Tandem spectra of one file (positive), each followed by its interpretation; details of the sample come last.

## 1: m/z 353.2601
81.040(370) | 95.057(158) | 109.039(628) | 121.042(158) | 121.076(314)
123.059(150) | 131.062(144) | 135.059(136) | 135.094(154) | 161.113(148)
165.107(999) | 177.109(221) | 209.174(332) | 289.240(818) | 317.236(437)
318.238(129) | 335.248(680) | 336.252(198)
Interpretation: Losses from the precursor: H2O to 335.248. Fragments with one fitting formula: 121.076 C7H9N2+. No formula scored well. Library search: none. Retention 5.9 min.

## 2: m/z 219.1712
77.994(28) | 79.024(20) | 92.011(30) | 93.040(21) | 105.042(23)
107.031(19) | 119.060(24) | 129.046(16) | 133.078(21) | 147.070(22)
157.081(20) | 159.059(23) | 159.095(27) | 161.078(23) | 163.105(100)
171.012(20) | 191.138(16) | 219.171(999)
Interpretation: No formula scored well. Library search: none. Retention 3.6 min.

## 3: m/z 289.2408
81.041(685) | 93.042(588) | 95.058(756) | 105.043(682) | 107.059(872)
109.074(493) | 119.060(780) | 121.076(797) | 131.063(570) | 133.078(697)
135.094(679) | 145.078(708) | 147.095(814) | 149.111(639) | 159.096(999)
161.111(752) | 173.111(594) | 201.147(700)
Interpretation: No formula scored well. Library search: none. Retention 4.5 min.

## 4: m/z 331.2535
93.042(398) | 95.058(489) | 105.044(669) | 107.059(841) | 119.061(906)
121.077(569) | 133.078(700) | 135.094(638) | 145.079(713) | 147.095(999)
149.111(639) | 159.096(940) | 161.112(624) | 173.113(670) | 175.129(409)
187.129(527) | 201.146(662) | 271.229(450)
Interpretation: Fragments with one fitting formula: 119.061 C7H7N2+. No formula scored well. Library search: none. Retention 6.1 min.

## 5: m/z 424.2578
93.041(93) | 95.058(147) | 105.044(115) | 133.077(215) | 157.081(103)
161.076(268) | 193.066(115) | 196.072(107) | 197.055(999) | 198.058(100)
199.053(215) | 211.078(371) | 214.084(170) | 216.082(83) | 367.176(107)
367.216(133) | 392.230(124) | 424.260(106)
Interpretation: Losses from the precursor: CH4O to 392.230. Fragments with one fitting formula: 105.044 C6H5N2+. No formula scored well. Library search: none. Retention 5.9 min.

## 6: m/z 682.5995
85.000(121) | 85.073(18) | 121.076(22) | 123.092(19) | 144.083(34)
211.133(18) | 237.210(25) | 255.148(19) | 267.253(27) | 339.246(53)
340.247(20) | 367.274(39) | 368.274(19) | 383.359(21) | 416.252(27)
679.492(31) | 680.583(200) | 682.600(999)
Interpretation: Fragments with one fitting formula: 123.092 C7H11N2+, 121.076 C7H9N2+. No formula scored well. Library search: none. Retention 10.5 min.

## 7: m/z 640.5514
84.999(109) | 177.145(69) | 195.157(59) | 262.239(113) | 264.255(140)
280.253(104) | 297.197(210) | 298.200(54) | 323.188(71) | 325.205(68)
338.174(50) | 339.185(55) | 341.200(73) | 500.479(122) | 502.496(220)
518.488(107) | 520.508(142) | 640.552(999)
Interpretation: No formula scored well. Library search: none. Retention 6.8 min.

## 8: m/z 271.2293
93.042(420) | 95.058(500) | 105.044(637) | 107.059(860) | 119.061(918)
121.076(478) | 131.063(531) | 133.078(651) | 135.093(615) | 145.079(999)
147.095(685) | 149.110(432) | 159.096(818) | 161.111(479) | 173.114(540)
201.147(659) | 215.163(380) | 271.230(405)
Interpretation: No formula scored well. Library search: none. Retention 4.5 min.

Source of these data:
Organism or sample type: Sarcophyton trocheliophorum
Acquired on: maXis
Preparation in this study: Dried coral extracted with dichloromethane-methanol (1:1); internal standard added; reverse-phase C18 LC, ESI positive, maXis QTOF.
Run details: extract: dichloromethane-methanol (1:1); latitude and longitude as deposited: 7.26 N, 134.52 E; method: C18 reverse phase, ESI positive, maXis; material: soft coral tissue, dried
Project: Sarcophyton coral samples from Palau
